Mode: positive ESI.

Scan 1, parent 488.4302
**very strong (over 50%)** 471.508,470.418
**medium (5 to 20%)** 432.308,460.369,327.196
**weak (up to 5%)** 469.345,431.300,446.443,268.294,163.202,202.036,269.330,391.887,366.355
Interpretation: Ion formula probably C28H58NO5+. Some main peaks are unassigned, so the spectrum may be mixed. Retention time: 53.1 min.

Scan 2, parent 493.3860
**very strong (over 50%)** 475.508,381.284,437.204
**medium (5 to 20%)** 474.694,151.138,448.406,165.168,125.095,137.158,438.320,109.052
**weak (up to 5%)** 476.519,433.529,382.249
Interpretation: The ion is C28H54NaO5+. This scan alone may not settle the call. Some main peaks are unassigned, so the spectrum may be mixed. Retention time: 53.6 min.

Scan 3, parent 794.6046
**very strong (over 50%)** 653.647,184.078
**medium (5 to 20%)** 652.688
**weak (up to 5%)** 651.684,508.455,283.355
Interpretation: C46H85NO7P+; most likely C46H84NO7P as [M+H]+. No structure assigned. Confidence 0.82. Retention time: 56.2 min.

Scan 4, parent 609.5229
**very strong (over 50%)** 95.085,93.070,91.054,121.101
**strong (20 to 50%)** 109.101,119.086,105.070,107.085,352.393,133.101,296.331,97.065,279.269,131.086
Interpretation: Fragments with one fitting formula: 133.101 C10H13+, 131.086 C10H11+, 121.101 C9H13+, 119.086 C9H11+, 109.101 C8H13+, 107.085 C8H11+, 105.070 C8H9+, 97.065 C6H9O+, 95.085 C7H11+, 93.070 C7H9+, 91.054 C7H7+. Possible markers: 91.054 (benzyl or tropylium). Retention time: 56.3 min.

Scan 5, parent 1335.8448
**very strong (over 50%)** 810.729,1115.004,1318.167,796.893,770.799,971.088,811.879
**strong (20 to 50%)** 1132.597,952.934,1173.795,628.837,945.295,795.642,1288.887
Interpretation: Mass differences fit C6H10O5 to 1173.795. Retention time: 56.8 min.

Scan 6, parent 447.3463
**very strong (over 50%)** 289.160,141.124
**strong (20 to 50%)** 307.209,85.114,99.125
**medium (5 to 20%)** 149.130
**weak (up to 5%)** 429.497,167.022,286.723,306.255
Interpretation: Ion formula probably C28H47O4+. This scan alone may not settle the call. Some main peaks are unassigned, so the spectrum may be mixed. Retention time: 58.5 min.

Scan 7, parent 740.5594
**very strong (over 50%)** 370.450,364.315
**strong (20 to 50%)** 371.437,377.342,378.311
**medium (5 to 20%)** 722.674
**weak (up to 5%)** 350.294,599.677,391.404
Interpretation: Ion formula probably C42H79NO7P+. This scan alone may not settle the call. Some main peaks are unassigned, so the spectrum may be mixed. Retention time: 58.7 min.

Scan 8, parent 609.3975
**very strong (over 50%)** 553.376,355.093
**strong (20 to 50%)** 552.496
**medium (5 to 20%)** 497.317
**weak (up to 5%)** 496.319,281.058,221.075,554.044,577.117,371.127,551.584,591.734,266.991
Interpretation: Ion formula probably C38H56O4P+. The selected precursor is its M+2 isotope peak. Retention time: 59.2 min.

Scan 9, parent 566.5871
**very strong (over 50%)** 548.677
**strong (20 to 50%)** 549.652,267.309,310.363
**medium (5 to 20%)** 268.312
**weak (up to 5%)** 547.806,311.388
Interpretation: The ion is C37H76NO2+. This scan alone may not settle the call. Retention time: 60.0 min.

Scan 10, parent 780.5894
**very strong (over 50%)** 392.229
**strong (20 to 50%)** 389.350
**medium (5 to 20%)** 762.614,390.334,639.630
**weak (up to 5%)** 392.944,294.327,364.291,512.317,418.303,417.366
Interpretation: Ion formula probably C45H83NO7P+. Retention time: 60.5 min.

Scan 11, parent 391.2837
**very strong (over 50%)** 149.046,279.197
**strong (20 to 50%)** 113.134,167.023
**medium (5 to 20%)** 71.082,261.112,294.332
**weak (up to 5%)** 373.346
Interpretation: Ion formula probably C24H39O4+. This scan alone may not settle the call. Some main peaks are unassigned, so the spectrum may be mixed. Retention time: 61.2 min.

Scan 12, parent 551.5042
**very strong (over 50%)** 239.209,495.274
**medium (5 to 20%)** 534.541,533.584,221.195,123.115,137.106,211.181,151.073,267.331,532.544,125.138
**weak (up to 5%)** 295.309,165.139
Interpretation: The ion is C35H67O4+. This scan alone may not settle the call. Some main peaks are unassigned, so the spectrum may be mixed. Retention time: 61.8 min.

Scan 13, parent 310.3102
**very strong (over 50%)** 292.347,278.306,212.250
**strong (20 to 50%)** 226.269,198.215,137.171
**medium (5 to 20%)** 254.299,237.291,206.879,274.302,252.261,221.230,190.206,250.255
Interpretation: Ion formula probably C20H40NO+. Retention time: 62.4 min.

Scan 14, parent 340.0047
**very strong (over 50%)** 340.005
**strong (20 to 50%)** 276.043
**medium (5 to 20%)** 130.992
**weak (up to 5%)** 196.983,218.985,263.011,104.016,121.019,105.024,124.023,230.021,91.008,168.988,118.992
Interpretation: Formula candidates: C12H10N3O5S2+ (85% of fragment height). Retention time: 65.0 min.

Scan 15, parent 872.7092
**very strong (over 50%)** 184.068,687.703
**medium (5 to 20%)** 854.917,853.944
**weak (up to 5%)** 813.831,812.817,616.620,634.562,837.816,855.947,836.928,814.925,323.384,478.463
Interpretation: Ion formula probably C50H99NO8P+. Retention time: 66.6 min.

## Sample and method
Organism: Homo sapiens
Acquired on: LTQ Orbitrap Velos
Material: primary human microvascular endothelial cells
Time: 24 h
Extract: MPLEx chloroform phase (lipids)
Method: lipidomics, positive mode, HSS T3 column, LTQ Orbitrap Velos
Treatment: mock infection
Dataset: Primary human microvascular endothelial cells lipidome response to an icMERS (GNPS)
